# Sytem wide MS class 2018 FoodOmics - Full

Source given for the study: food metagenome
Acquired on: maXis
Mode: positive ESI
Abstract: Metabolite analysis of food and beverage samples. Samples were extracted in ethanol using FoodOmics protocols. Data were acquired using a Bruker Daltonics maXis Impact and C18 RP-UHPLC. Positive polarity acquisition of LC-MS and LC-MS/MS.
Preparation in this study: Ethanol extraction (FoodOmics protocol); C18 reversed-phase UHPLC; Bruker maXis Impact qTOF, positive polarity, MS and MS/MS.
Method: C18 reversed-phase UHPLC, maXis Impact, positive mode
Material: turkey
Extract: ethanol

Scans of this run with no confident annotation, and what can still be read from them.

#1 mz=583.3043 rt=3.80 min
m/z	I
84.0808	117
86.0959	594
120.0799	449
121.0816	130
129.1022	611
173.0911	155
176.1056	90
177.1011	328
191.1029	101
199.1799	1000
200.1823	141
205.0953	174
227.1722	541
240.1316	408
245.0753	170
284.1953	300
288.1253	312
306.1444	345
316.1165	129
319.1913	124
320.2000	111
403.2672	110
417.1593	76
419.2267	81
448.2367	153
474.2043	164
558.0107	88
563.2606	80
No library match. Formula: undetermined. Fragments with one fitting formula: 86.0959 C5H12N+, 84.0808 C5H10N+. Commonly read as 86.0959 (leucine or isoleucine immonium), though other structures fit.

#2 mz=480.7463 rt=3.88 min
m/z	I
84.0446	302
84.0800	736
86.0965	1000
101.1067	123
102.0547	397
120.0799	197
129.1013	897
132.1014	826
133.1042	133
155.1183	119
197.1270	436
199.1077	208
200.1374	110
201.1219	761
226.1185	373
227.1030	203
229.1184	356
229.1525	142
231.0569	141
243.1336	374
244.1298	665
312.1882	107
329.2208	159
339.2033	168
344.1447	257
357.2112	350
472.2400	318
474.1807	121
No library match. Formula: undetermined. Fragments with one fitting formula: 155.1183 C8H15N2O+, 102.0547 C4H8NO2+, 101.1067 C5H13N2+, 86.0965 C5H12N+, 84.0800 C5H10N+, 84.0446 C4H6NO+. Commonly read as 86.0965 (leucine or isoleucine immonium), 84.0800 (lysine or pipecolate immonium), 84.0446 (glutamate or glutamine fragment), though other structures fit.

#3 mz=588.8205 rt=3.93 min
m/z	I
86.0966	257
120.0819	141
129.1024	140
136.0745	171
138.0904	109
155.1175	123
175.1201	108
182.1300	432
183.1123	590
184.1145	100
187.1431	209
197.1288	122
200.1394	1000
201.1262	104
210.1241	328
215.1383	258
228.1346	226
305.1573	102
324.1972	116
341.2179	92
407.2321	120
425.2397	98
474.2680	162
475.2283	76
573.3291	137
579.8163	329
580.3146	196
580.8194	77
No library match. Formula: undetermined. Fragments with one fitting formula: 86.0966 C5H12N+. Commonly read as 86.0966 (leucine or isoleucine immonium), though other structures fit.

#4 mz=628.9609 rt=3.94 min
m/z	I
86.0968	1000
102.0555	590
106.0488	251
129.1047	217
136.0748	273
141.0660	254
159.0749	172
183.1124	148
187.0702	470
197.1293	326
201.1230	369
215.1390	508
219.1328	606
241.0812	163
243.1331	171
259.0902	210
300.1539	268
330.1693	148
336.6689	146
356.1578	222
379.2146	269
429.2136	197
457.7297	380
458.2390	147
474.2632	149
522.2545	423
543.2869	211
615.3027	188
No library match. Formula: undetermined. Fragments with one fitting formula: 141.0660 C6H9N2O2+, 102.0555 C4H8NO2+, 86.0968 C5H12N+. Commonly read as 86.0968 (leucine or isoleucine immonium), though other structures fit.

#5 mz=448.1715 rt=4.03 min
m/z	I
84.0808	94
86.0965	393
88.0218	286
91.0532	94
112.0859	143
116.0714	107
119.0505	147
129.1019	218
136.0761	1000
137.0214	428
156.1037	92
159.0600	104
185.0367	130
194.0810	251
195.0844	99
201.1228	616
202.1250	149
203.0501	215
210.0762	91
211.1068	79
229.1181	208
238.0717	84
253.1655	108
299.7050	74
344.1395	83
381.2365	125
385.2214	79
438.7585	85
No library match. Formula: undetermined. Fragments with one fitting formula: 136.0761 C8H10NO+, 116.0714 C5H10NO2+, 86.0965 C5H12N+, 84.0808 C5H10N+. Commonly read as 136.0761 (tyrosine immonium), 86.0965 (leucine or isoleucine immonium), though other structures fit.

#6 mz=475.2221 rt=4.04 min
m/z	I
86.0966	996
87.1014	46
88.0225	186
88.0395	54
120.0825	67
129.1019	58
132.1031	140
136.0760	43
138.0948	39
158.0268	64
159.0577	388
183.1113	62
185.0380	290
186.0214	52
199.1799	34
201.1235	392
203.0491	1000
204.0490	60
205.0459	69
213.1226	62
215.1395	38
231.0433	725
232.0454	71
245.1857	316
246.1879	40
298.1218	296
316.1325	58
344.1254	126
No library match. Formula: undetermined. Fragments with one fitting formula: 88.0395 C3H6NO2+, 86.0966 C5H12N+. Commonly read as 86.0966 (leucine or isoleucine immonium), though other structures fit.

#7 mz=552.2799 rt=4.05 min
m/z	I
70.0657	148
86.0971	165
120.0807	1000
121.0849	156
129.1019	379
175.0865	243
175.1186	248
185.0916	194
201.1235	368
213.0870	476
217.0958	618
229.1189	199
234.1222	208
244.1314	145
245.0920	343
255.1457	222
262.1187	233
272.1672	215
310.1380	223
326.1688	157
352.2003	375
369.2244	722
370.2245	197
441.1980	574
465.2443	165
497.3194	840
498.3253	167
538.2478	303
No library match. Formula: undetermined. Fragments with one fitting formula: 120.0807 C8H10N+, 86.0971 C5H12N+, 70.0657 C4H8N+. Commonly read as 120.0807 (phenylalanine immonium), 86.0971 (leucine or isoleucine immonium), though other structures fit.

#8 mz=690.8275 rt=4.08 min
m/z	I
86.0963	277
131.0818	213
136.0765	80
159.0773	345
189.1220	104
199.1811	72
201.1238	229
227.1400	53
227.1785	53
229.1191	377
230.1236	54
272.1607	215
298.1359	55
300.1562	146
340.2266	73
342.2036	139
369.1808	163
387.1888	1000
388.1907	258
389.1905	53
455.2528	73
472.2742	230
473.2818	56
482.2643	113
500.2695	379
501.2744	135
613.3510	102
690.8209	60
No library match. Formula: undetermined. Fragments with one fitting formula: 136.0765 C8H10NO+, 86.0963 C5H12N+. Commonly read as 86.0963 (leucine or isoleucine immonium), though other structures fit.

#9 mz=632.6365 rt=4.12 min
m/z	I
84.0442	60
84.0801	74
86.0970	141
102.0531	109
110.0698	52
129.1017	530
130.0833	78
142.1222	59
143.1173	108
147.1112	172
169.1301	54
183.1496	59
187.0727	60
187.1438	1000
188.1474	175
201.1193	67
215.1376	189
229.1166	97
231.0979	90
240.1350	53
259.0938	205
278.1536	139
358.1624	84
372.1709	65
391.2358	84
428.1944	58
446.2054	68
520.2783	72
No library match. Formula: undetermined. Fragments with one fitting formula: 86.0970 C5H12N+, 84.0801 C5H10N+, 84.0442 C4H6NO+.

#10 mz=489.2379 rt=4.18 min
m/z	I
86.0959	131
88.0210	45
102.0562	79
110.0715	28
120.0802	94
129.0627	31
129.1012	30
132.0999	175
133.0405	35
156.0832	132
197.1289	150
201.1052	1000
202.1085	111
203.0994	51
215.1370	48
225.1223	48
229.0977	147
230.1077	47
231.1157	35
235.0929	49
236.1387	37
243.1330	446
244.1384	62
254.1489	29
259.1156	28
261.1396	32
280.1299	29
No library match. Formula: undetermined. Fragments with one fitting formula: 120.0802 C8H10N+, 86.0959 C5H12N+.

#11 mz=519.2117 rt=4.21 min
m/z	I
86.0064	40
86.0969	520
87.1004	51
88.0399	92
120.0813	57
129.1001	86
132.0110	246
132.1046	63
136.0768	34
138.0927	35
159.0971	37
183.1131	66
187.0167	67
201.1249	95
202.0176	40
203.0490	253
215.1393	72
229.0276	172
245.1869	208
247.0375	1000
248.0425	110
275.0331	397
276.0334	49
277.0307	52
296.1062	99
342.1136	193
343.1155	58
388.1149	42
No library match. Formula: undetermined. Fragments with one fitting formula: 120.0813 C8H10N+, 88.0399 C3H6NO2+, 86.0969 C5H12N+. Commonly read as 86.0969 (leucine or isoleucine immonium), though other structures fit.

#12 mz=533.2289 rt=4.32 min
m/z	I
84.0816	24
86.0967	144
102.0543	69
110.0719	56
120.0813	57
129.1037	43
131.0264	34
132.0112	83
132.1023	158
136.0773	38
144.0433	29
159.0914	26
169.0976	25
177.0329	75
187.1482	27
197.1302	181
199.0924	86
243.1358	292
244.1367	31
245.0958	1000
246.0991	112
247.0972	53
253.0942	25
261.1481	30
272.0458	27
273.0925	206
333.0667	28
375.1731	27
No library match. Formula: undetermined. Fragments with one fitting formula: 132.1023 C6H14NO2+, 120.0813 C8H10N+, 102.0543 C4H8NO2+, 86.0967 C5H12N+.

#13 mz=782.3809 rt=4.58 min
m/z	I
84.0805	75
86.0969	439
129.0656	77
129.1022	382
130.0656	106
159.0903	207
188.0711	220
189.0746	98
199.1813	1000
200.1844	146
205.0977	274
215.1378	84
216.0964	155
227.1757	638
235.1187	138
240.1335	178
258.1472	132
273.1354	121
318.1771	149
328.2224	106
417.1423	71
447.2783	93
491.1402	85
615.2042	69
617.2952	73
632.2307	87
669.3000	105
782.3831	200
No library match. Formula: undetermined. Fragments with one fitting formula: 130.0656 C9H8N+, 129.0656 C5H9N2O2+, 86.0969 C5H12N+, 84.0805 C5H10N+. Commonly read as 86.0969 (leucine or isoleucine immonium), though other structures fit.

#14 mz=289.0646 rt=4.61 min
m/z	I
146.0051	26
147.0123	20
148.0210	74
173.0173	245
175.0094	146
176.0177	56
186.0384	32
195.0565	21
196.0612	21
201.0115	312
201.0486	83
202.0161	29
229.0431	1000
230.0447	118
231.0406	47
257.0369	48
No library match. Formula candidates: C14H13N2O3S+ (75% of fragment height). If right, neutral C14H12N2O3S, [M+H]+. If C14H13N2O3S+: peaks explained: 257.0369 C13H9N2O2S+, 229.0431 C12H9N2OS+, 201.0486 C11H9N2S+, 173.0173 C9H5N2S+, 148.0210 C8H6NS+. Neutral losses: C2H4O2 to 229.0431.

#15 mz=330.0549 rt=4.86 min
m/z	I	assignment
111.9861	109	C4H2NOS+
116.0493	28
129.9960	59	C4H4NO2S+
141.0114	204	C5H5N2OS+
144.0447	1000	C9H6NO+
145.0481	101
273.0318	78	C13H9N2O3S+ loss of C2H3NO
Likely Indolokine A3, O=C(O)CNC(=O)c1csc(C(=O)c2c[nH]c3ccccc23)n1 (C15H11N3O4S, [M+H]+). Class: Carboxylic acids and derivatives. (p = 0.79).
Possible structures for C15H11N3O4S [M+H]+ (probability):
  Indolokine A3, O=C(O)CNC(=O)c1csc(C(=O)c2c[nH]c3ccccc23)n1 (79%)
  not listed (21%)

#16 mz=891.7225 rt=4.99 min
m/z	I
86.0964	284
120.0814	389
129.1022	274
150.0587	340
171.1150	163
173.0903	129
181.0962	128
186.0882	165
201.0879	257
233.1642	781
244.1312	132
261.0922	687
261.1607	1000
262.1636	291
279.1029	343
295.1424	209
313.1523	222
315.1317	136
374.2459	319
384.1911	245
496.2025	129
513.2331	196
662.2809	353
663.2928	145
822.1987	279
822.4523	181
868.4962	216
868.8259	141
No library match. Formula: undetermined. Fragments with one fitting formula: 120.0814 C8H10N+, 86.0964 C5H12N+. Commonly read as 120.0814 (phenylalanine immonium), 86.0964 (leucine or isoleucine immonium), though other structures fit.

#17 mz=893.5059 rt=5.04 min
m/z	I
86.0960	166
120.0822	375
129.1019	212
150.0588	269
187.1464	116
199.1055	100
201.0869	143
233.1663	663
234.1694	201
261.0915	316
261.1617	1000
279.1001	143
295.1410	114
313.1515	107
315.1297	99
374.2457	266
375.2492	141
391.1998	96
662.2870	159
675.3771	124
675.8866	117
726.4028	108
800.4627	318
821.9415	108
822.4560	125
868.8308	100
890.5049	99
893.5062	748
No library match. Formula: undetermined. Fragments with one fitting formula: 86.0960 C5H12N+. Commonly read as 86.0960 (leucine or isoleucine immonium), though other structures fit.

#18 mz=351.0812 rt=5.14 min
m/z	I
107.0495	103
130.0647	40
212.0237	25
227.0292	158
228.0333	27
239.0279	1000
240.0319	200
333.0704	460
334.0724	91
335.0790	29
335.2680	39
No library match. Formula candidates: C16H16FN2O4S+ (83% of fragment height). If right, neutral C16H15FN2O4S, [M+H]+. If C16H16FN2O4S+: assigned ions: 333.0704 C16H14FN2O3S+, 227.0292 C9H8FN2O2S+. Neutral losses: H2O to 333.0704.

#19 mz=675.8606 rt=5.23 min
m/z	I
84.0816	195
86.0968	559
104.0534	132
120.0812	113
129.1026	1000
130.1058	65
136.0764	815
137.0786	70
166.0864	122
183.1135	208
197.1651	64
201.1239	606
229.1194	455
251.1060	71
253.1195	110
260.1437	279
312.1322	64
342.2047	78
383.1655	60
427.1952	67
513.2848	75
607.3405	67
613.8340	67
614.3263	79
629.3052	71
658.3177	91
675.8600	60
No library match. Formula: undetermined. Fragments with one fitting formula: 136.0764 C8H10NO+, 129.1026 C6H13N2O+, 120.0812 C8H10N+, 86.0968 C5H12N+, 84.0816 C5H10N+. Commonly read as 136.0764 (tyrosine immonium), 86.0968 (leucine or isoleucine immonium), 84.0816 (lysine or pipecolate immonium), though other structures fit.
